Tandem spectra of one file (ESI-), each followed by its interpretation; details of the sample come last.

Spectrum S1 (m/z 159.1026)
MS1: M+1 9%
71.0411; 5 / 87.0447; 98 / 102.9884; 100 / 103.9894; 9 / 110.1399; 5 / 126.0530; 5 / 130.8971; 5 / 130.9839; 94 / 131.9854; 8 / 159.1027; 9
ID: Ion formula C8H15O3-; adduct and structure open. Some main peaks are unassigned, so the spectrum may be mixed. Elutes at 8.8 min. Collision energy 40.

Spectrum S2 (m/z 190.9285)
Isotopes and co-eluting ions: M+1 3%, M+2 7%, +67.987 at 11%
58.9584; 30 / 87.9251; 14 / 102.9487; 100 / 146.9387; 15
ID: Likely inorganic or metal-containing ion. Elutes at 8.8 min. Collision energy 40.

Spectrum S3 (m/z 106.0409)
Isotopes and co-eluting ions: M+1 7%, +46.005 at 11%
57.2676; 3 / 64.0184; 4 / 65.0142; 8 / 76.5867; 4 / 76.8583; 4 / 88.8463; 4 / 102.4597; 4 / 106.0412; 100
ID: Ion C5H4N3-, likely [M-H]- of C5H5N3; structure open. Elutes at 8.8 min. Collision energy 40.

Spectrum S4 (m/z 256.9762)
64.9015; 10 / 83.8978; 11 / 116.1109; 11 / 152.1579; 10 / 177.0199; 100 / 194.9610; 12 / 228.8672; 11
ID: Ion formula probably C9H5O7S-. Elutes at 8.9 min. Collision energy 40.
Structure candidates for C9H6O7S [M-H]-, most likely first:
- 0.32 (7-hydroxy-2-oxochromen-6-yl) hydrogen sulfate, O=c1ccc2cc(OS(=O)(=O)O)c(O)cc2o1
- 0.03 (6-hydroxy-2-oxochromen-7-yl) hydrogen sulfate, O=c1ccc2cc(O)c(OS(=O)(=O)O)cc2o1 (in silico)
- 0.65 not listed
Peak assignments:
- 177.0199 = C9H5O4- (SO3 lost)

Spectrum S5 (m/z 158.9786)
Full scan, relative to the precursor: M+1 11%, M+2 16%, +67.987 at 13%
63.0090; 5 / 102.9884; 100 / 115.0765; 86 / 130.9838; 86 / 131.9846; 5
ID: Probably not a sample metabolite as such: magnesium adduct ion, MgC3H3O6-. This scan alone may not settle the call. Elutes at 8.9 min. Collision energy 40.

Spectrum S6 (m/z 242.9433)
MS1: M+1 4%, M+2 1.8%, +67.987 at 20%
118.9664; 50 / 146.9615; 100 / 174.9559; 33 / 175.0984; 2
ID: Likely inorganic or metal-containing ion. Elutes at 8.9 min. Collision energy 40.

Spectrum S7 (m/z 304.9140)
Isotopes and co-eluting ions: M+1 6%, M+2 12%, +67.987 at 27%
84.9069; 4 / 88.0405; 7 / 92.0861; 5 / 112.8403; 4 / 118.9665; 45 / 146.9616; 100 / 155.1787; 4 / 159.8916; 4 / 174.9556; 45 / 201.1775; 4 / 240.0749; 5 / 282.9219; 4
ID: Likely inorganic or metal-containing ion. Elutes at 8.9 min. Collision energy 40.

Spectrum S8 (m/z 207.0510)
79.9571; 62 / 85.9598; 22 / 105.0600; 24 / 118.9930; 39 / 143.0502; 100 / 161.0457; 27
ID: Ion formula probably C7H11O7-. The spectrum may be mixed. Elutes at 8.9 min. Collision energy 40.

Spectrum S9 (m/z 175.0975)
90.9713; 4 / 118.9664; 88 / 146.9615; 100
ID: Likely inorganic or metal-containing ion. The spectrum may be mixed. Elutes at 8.9 min. Collision energy 40.

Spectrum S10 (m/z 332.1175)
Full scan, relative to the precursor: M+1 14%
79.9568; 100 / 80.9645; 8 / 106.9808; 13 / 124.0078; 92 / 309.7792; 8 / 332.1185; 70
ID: Ion C14H22NO6S-, likely [M-H]- of C14H23NO6S; structure open. Elutes at 8.9 min. Collision energy 40.
Peak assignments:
- 332.1185 = C14H22NO6S- precursor
- 124.0078 = C2H6NO3S-
- 106.9808 = C2H3O3S-
- 80.9645 = HO3S-

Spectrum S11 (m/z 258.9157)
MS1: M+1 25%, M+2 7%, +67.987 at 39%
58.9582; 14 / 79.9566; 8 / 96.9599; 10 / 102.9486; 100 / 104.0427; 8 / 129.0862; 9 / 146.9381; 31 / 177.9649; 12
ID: Likely inorganic or metal-containing ion. Elutes at 8.9 min. Collision energy 40.

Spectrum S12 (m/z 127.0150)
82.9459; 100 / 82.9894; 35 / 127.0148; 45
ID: Likely inorganic or metal-containing ion. This scan alone may not settle the call. The spectrum may be mixed. Elutes at 9.0 min. Collision energy 40.

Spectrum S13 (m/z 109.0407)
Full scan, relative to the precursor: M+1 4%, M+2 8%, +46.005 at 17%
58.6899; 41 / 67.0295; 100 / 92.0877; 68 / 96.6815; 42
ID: Ion C5H5N2O-, likely [M-H]- of C5H6N2O; structure open. Some main peaks are unassigned, so the spectrum may be mixed. Elutes at 9.0 min. Collision energy 40.

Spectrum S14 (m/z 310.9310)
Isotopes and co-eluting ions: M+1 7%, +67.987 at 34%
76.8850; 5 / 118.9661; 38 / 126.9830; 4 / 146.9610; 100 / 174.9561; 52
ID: Likely inorganic or metal-containing ion. This scan alone may not settle the call. Elutes at 9.0 min. Collision energy 40.

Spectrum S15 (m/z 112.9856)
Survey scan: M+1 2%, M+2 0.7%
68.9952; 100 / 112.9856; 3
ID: [M-H]- of C2HF3O2, probably Trifluoroacetic acid, O=C(O)C(F)(F)F. Class: Carboxylic acids and derivatives. Elutes at 9.0 min. Collision energy 40.
Structure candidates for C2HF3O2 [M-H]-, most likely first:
- 0.81 Trifluoroacetic acid, O=C(O)C(F)(F)F
- 0.19 not listed
Peak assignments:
- 112.9856 = C2F3O2- precursor
- 68.9952 = CF3- (CO2 lost)

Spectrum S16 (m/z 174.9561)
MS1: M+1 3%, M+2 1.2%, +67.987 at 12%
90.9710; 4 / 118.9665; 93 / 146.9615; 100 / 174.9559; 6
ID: Probably not a sample metabolite as such: calcium adduct ion, CaC3H3O6-. Elutes at 9.0 min. Collision energy 40.

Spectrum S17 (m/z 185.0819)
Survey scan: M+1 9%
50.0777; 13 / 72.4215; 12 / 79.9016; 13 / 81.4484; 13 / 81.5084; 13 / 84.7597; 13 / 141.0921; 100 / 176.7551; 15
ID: Ion C9H13O4-, likely [M-H]- of C9H14O4; structure open. Elutes at 9.0 min. Collision energy 40.
Peak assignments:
- 141.0921 = C8H13O2- (CO2 lost)

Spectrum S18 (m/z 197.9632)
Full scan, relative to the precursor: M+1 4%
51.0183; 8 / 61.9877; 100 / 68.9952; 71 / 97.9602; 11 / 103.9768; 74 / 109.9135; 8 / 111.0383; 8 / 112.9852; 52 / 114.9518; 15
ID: Probably not a sample metabolite as such: salt cluster ion, C2NO5F3Na-. Elutes at 9.0 min. Collision energy 40.

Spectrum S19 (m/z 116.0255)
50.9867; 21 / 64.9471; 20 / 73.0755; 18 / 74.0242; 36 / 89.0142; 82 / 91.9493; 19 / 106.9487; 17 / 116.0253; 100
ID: Ion formula probably C6H2N3-. The spectrum may be mixed. Elutes at 9.0 min. Collision energy 40.

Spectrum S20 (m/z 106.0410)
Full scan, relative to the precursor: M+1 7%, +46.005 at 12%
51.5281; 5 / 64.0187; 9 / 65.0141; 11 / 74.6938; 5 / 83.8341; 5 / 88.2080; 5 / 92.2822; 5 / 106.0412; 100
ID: Ion C5H4N3-, likely [M-H]- of C5H5N3; structure open. Elutes at 9.0 min. Collision energy 40.

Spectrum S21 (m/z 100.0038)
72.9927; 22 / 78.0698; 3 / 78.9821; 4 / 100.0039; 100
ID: Ion formula probably C3H2NO3-. Elutes at 9.0 min. Collision energy 40.
Peak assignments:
- 100.0039 = C3H2NO3- precursor
- 72.9927 = C2HO3- (HCN lost)

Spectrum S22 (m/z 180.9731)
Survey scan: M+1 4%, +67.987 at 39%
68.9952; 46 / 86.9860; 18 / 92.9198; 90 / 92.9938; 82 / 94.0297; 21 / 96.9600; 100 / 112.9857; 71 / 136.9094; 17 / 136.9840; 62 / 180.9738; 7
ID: Ion formula probably C3HF3NaO4-. This ion alone may not settle the call. Elutes at 9.0 min. Collision energy 40.
Peak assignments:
- 180.9738 = C3HF3NaO4- precursor
- 136.9840 = C2HF3NaO2- (CO2 lost)
- 112.9857 = C2F3O2- (CHNaO2 lost)
- 86.9860 = CHFNaO2- (C2F2O2 lost)
- 68.9952 = CF3- (C2HNaO4 lost)

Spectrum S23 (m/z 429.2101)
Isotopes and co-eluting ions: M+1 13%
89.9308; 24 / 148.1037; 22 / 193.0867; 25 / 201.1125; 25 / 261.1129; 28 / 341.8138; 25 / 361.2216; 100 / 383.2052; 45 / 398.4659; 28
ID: Neutral losses: CH2O2 to 383.2052. Tentative formulas, best first: C25H33O4S- (52% of fragment height). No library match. Elutes at 9.0 min. Collision energy 40.

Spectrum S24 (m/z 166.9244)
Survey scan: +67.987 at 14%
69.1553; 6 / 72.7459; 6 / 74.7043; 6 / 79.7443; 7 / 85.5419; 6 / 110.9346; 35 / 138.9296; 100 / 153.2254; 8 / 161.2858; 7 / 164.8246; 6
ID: Likely inorganic or metal-containing ion. This scan alone may not settle the call. Elutes at 9.1 min. Collision energy 40.

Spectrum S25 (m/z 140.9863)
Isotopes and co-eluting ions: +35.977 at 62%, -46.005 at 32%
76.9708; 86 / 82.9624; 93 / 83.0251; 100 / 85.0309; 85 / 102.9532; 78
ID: Ion formula probably C2H5O5S-. Some main peaks are unassigned, so the spectrum may be mixed. Elutes at 9.1 min. Collision energy 40.

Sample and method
Species: Canis lupus familiaris
Mass spectrometer: Thermo Q Exactive Orbitrap
Material: serum
Run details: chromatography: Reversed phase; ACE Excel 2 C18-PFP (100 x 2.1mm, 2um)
Project: Canine Diabetes - Preliminary Evaluation of Testing Methods
